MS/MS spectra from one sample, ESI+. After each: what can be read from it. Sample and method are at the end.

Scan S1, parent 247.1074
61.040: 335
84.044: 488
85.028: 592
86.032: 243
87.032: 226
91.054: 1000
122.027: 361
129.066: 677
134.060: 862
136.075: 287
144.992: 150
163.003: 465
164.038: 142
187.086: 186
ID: Tentatively Antineoplaston A10, O=C1CCC(NC(=O)Cc2ccccc2)C(=O)N1 (C13H14N2O3, [M+H]+). This scan alone may not settle the call. Estimated probability 0.52. RT 66 s.
Ranked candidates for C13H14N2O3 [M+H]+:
- Antineoplaston A10, O=C1CCC(NC(=O)Cc2ccccc2)C(=O)N1 (0.52)
- O=C1CCC(NC(=O)C2=CC=CCC=C2)C(=O)N1 (0.03)
- other (0.45)
Peak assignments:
- 187.086 C11H11N2O+ loss of C2H4O2
- 136.075 C8H10NO+
- 134.060 C8H8NO+
- 129.066 C5H9N2O2+
- 91.054 C7H7+
- 85.028 C4H5O2+
- 84.044 C4H6NO+

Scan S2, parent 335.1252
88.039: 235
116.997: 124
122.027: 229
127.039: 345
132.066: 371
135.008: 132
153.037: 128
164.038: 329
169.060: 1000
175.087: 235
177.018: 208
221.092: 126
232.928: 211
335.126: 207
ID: Likely calcium adduct ion: CaC13H24N2O4Na+. Estimated probability 0.52. RT 67 s.

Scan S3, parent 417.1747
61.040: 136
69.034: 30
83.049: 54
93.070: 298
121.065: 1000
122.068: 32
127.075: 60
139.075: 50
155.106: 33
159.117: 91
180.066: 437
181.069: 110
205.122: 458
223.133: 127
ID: Tentative composition C19H29O10+. Estimated probability 0.81. RT 69 s.
Peak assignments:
- 223.133 C13H19O3+
- 205.122 C13H17O2+
- 159.117 C12H15+
- 139.075 C8H11O2+
- 127.075 C7H11O2+
- 121.065 C8H9O+
- 93.070 C7H9+
- 83.049 C5H7O+

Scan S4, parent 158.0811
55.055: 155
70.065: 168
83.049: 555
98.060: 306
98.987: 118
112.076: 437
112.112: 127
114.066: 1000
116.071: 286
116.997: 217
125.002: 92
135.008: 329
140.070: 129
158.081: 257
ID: Ion C7H12NO3+, likely [M+H]+ of C7H11NO3; structure open. RT 71 s.

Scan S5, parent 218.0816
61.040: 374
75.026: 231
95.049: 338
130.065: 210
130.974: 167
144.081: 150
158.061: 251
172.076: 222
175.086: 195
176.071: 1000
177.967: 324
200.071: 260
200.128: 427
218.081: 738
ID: Tentative composition C12H12NO3+. This spectrum alone may not be enough to confirm it. Estimated probability 0.82. RT 71 s.
Peak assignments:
- 218.081 C12H12NO3+ precursor
- 200.071 C12H10NO2+ loss of H2O
- 176.071 C10H10NO2+ loss of C2H2O
- 172.076 C11H10NO+ loss of CH2O2
- 158.061 C10H8NO+ loss of C2H4O2
- 144.081 C10H10N+ loss of C2H2O3
- 130.065 C9H8N+ loss of C3H4O3
- 95.049 C6H7O+

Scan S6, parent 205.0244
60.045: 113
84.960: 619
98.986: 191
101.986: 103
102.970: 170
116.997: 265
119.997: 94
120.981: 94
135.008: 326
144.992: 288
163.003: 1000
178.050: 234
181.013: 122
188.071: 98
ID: Likely calcium adduct ion: CaC3H9N4O4+. Estimated probability 0.82. RT 72 s.

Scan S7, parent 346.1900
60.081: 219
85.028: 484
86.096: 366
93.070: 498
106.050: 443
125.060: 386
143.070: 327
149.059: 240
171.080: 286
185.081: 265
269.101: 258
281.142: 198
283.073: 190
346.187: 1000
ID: Fragments with one fitting formula: 143.070 C7H11O3+, 125.060 C7H9O2+, 106.050 C3H8NO3+, 93.070 C7H9+, 86.096 C5H12N+, 85.028 C4H5O2+, 60.081 C3H10N+. RT 75 s.

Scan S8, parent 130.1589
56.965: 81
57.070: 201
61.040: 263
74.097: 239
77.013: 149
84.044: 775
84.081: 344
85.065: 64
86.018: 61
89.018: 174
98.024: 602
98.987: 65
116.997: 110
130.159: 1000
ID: Ion formula C8H20N+; adduct and structure open. Some main peaks are unassigned, so the spectrum may be mixed. RT 76 s.

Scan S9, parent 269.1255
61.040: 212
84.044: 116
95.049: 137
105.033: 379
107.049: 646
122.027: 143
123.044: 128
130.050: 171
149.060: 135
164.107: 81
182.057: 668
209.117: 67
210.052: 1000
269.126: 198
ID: Neutral losses: C3H9N to 210.052. Fragments with one fitting formula: 164.107 C10H14NO+, 130.050 C5H8NO3+, 95.049 C6H7O+, 84.044 C4H6NO+. RT 79 s.

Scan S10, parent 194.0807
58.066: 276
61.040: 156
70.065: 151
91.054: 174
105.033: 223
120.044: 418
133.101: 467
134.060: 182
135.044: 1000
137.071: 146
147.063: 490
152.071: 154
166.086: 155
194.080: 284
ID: Ion C10H12NO3+, likely [M+H]+ of C10H11NO3; structure open. Estimated probability 0.85. RT 83 s.
Ranked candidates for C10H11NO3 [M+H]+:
- Phenylacetylglycine, O=C(O)CNC(=O)Cc1ccccc1 (0.14)
- N-[(E)-2-(2,5-dihydroxyphenyl)ethenyl]-N-methylformamide, CN(C=O)C=Cc1cc(O)ccc1O (0.04)
- other (0.82)
Peak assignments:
- 194.080 C10H12NO3+ precursor
- 166.086 C9H12NO2+ loss of CO
- 152.071 C8H10NO2+ loss of C2H2O
- 135.044 C8H7O2+ loss of C2H5NO
- 134.060 C8H8NO+ loss of C2H4O2
- 120.044 C7H6NO+ loss of C3H6O2
- 105.033 C7H5O+ loss of C3H7NO2
- 91.054 C7H7+
- 70.065 C4H8N+
- 58.066 C3H8N+

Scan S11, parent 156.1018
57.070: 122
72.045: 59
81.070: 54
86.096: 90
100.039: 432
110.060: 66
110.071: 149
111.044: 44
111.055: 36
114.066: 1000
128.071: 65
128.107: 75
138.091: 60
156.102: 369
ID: Ion formula C8H14NO2+; adduct and structure open. RT 83 s.

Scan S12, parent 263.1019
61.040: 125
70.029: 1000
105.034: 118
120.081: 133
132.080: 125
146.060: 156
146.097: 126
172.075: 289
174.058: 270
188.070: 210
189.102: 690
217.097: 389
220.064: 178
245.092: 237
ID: Ion C13H15N2O4+, likely [M+H]+ of C13H14N2O4; structure open. This scan alone may not settle the call. Estimated probability 0.77. RT 83 s.
Ranked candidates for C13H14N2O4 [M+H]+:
- O=C(O)CC1NC(=O)C(Cc2ccccc2)NC1=O (0.17)
- 2-(3-amino-2,5-dioxopyrrolidin-1-yl)-3-phenylpropanoic acid, NC1CC(=O)N(C(Cc2ccccc2)C(=O)O)C1=O (0.03)
- 6-amino-3-benzyl-1,4-oxazocane-2,5,8-trione, NC1CC(=O)OC(=O)C(Cc2ccccc2)NC1=O (0.03)
- 5-benzyl-1-methyl-3,6-dioxopiperazine-2-carboxylic acid, CN1C(=O)C(Cc2ccccc2)NC(=O)C1C(=O)O (0.03)
- other (0.74)
Peak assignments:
- 245.092 C13H13N2O3+ loss of H2O
- 217.097 C12H13N2O2+ loss of CH2O2
- 189.102 C11H13N2O+ loss of C2H2O3
- 188.070 C11H10NO2+ loss of C2H5NO2
- 172.075 C11H10NO+ loss of C2H5NO3
- 146.097 C10H12N+
- 146.060 C9H8NO+
- 132.080 C9H10N+
- 120.081 C8H10N+
- 105.034 C7H5O+
- 70.029 C3H4NO+

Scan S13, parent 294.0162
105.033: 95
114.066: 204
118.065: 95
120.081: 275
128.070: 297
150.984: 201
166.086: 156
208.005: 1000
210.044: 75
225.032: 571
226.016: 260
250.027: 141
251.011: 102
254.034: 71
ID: Neutral losses: HNCO to 251.011, CO2 to 250.027. Fragments with one fitting formula: 118.065 C8H8N+. RT 84 s.

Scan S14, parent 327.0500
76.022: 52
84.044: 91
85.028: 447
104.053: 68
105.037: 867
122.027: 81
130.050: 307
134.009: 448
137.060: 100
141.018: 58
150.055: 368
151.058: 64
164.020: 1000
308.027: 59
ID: [M+H]+ of C10H18N2O4S3, probably CC(=O)NC(CSC(S)=NCCC[S+](C)[O-])C(=O)O. Likely class: Carboxylic acids and derivatives. Estimated probability 0.75. RT 84 s.
Ranked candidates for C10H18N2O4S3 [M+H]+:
- CC(=O)NC(CSC(S)=NCCC[S+](C)[O-])C(=O)O (0.75)
- other (0.25)
Peak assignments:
- 164.020 C5H10NOS2+ (*C(S)=NCCC[S+](C)[O-])
- 150.055 C8H8NO2+
- 141.018 C6H5O4+
- 137.060 C8H9O2+
- 134.009 C4H8NS2+
- 130.050 C5H8NO3+ (*CC(NC(C)=O)C(=O)O)
- 122.027 C3H8NO2S+
- 105.037 C4H9OS+ (*CCC[S+](C)[O-])
- 104.053 C4H10NS+
- 85.028 C4H5O2+
- 84.044 C4H6NO+
- 76.022 C2H6NS+

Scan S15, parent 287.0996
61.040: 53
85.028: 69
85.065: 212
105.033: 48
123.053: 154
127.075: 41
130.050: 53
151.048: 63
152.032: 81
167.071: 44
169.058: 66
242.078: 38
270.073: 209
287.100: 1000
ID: Tentatively Phenylacetylglutamine, NC(=O)CCC(NC(=O)Cc1ccccc1)C(=O)O (C13H16N2O4, [M+Na]+). Likely class: Carboxylic acids and derivatives. This scan alone may not settle the call. Estimated probability 0.56. RT 88 s.
Ranked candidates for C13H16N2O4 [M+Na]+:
- Phenylacetylglutamine, NC(=O)CCC(NC(=O)Cc1ccccc1)C(=O)O (0.56)
- other (0.44)
Peak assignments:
- 287.100 C13H16N2NaO4+ precursor
- 270.073 C13H13NNaO4+ loss of NH3
- 242.078 C12H13NNaO3+ loss of CH3NO
- 169.058 C5H10N2NaO3+
- 167.071 C9H11O3+
- 152.032 C5H7NNaO3+
- 151.048 C5H8N2NaO2+
- 130.050 C5H8NO3+
- 127.075 C7H11O2+
- 123.053 C4H8N2NaO+
- 105.033 C7H5O+
- 85.065 C5H9O+
- 85.028 C4H5O2+

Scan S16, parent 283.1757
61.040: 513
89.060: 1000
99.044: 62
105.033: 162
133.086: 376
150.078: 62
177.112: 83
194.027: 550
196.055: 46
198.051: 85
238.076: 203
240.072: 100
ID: Likely Hexaethylene glycol, OCCOCCOCCOCCOCCOCCO or a close isomer (C12H26O7, [M+H]+). Estimated probability 0.75. RT 89 s.
Ranked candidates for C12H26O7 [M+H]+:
- Hexaethylene glycol, OCCOCCOCCOCCOCCOCCO (0.48)
- other (0.52)
Peak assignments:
- 177.112 C8H17O4+
- 133.086 C6H13O3+
- 105.033 C7H5O+
- 99.044 C5H7O2+
- 89.060 C4H9O2+

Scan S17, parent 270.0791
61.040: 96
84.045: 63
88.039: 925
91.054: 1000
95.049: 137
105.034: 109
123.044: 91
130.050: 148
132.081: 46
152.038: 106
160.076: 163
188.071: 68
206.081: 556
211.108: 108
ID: Tentative formulas, best first: C12H16NO4S+ 0.71. If right, neutral C12H15NO4S, [M+H]+. If C12H16NO4S+: fragment formulas: 206.081 C11H12NO3+, 188.071 C11H10NO2+, 160.076 C10H10NO+, 152.038 C4H10NO3S+, 132.081 C9H10N+, 130.050 C5H8NO3+, 123.044 C7H7O2+, 105.034 C7H5O+, 95.049 C6H7O+, 91.054 C7H7+, 88.039 C3H6NO2+, 84.045 C4H6NO+. RT 89 s.

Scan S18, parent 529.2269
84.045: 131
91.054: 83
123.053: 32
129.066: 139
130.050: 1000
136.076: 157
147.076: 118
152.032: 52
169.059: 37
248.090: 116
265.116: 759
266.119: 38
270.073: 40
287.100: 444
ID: Tentative composition C26H33N4O8+. Estimated probability 0.80. RT 91 s.
Peak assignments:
- 248.090 C11H12N4O3+•
- 147.076 C5H11N2O3+
- 136.076 C8H10NO+
- 130.050 C5H8NO3+
- 129.066 C5H9N2O2+
- 91.054 C7H7+
- 84.045 C4H6NO+

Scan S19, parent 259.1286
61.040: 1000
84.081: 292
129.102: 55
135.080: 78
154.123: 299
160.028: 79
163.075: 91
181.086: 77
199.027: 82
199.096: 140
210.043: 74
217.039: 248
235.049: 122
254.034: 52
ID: Tentative composition C11H19N2O5+. Likely class: Carboxylic acids and derivatives. Estimated probability 0.84. RT 91 s.
Peak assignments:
- 199.096 C10H15O4+ loss of CH4N2O
- 181.086 C10H13O3+ loss of CH6N2O2
- 163.075 C10H11O2+ loss of CH8N2O3
- 154.123 C9H16NO+
- 135.080 C9H11O+
- 129.102 C6H13N2O+
- 84.081 C5H10N+

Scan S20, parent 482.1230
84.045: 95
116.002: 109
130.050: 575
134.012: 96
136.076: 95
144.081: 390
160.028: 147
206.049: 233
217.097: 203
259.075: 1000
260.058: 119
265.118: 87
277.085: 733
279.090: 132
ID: Fragments with one fitting formula: 144.081 C10H10N+, 136.076 C8H10NO+, 130.050 C5H8NO3+, 84.045 C4H6NO+. RT 92 s.

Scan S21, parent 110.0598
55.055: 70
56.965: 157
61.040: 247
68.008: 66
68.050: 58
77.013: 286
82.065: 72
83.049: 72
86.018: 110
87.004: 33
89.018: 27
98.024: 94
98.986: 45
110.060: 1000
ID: Tentative composition C6H8NO+. RT 94 s.

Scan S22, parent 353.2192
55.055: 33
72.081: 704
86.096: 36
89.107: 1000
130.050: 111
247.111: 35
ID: Fragments with one fitting formula: 130.050 C5H8NO3+, 89.107 C4H13N2+, 72.081 C4H10N+. RT 94 s.

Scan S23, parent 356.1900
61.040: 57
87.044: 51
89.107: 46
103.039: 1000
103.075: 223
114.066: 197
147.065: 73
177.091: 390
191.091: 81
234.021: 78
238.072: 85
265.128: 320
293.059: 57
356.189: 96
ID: Tentative formulas, best first: C14H30NO9+ 0.13. Neutral losses: C3H9NO2 to 265.128. Fragments with one fitting formula: 103.039 C4H7O3+, 87.044 C4H7O2+. RT 100 s.

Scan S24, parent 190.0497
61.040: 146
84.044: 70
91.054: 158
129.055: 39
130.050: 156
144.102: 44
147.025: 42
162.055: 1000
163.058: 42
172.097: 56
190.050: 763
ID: Ion C10H8NO3+, likely [M+H]+ of C10H7NO3; structure open. Estimated probability 0.87. RT 103 s.
Ranked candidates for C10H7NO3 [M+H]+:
- Kynurenic acid, O=C(O)c1cc(=O)c2ccccc2[nH]1 (0.36)
- 8-hydroxy-2-quinolinecarboxylic acid, O=C(O)c1ccc2cccc(O)c2n1 (0.04)
- other (0.60)
Peak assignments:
- 190.050 C10H8NO3+ precursor
- 162.055 C9H8NO2+ loss of CO
- 91.054 C7H7+ loss of C3HNO3

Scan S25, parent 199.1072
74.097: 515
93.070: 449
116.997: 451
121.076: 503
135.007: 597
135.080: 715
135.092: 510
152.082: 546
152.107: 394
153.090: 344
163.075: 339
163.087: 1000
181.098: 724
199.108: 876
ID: Ion formula C9H15N2O3+; adduct and structure open. This scan alone may not settle the call. Estimated probability 0.91. RT 103 s.
Peak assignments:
- 199.108 C9H15N2O3+ precursor
- 181.098 C9H13N2O2+ loss of H2O
- 163.087 C9H11N2O+ loss of 2 H2O
- 135.092 C8H11N2+ loss of CH2O2 + H2O
- 121.076 C7H9N2+ loss of C2H6O3
- 93.070 C7H9+
- 74.097 C4H12N+

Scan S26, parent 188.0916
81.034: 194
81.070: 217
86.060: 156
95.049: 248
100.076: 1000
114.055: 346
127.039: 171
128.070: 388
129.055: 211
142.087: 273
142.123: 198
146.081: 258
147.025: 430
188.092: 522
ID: Ion C8H14NO4+, likely [M+H]+ of C8H13NO4; structure open. Estimated probability 0.73. RT 103 s.
Peak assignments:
- 188.092 C8H14NO4+ precursor
- 146.081 C6H12NO3+ loss of C2H2O
- 142.087 C7H12NO2+ loss of CH2O2
- 129.055 C6H9O3+ loss of C2H5NO
- 128.070 C6H10NO2+ loss of C2H4O2
- 127.039 C6H7O3+ loss of C2H7NO
- 114.055 C5H8NO2+ loss of C3H6O2
- 100.076 C5H10NO+ loss of C3H4O3
- 95.049 C6H7O+ loss of C2H7NO3
- 86.060 C4H8NO+
- 81.070 C6H9+
- 81.034 C5H5O+

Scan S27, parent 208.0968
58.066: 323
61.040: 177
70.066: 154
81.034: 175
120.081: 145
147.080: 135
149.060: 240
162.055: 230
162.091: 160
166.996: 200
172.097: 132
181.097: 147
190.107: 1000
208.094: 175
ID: Tentative composition C11H14NO3+. Another ion of the same compound would help confirm this. RT 105 s.

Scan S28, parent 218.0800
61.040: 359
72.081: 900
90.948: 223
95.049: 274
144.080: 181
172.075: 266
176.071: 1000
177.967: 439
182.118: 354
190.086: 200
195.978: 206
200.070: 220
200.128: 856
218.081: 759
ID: Ion formula C12H12NO3+; adduct and structure open. RT 106 s.

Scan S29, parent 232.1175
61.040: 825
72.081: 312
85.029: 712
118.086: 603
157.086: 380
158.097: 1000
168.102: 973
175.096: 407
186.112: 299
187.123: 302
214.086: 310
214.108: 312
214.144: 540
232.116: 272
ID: Tentatively Suberyl glycine, O=C(O)CCCCCCC(=O)NCC(=O)O (C10H17NO5, [M+H]+). Likely class: Carboxylic acids and derivatives. Estimated probability 0.69. RT 108 s.
Ranked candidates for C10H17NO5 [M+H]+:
- Suberyl glycine, O=C(O)CCCCCCC(=O)NCC(=O)O (0.69)
- other (0.31)
Peak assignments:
- 232.116 C10H18NO5+ precursor
- 214.108 C10H16NO4+ loss of H2O
- 186.112 C9H16NO3+ loss of CH2O2
- 175.096 C8H15O4+ loss of C2H3NO
- 168.102 C9H14NO2+ loss of CH2O2 + H2O
- 157.086 C8H13O3+ loss of C2H5NO2
- 118.086 C5H12NO2+
- 85.029 C4H5O2+
- 72.081 C4H10N+

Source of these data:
Source: Homo sapiens
MS platform: Q Exactive
Preparation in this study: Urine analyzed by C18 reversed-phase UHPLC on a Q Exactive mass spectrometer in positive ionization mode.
Material: urine
Clinical group: type 1 diabetes
Method: C18 RP-UHPLC positive mode, Q Exactive
Dataset: SEED Grants - - Urine
Accession: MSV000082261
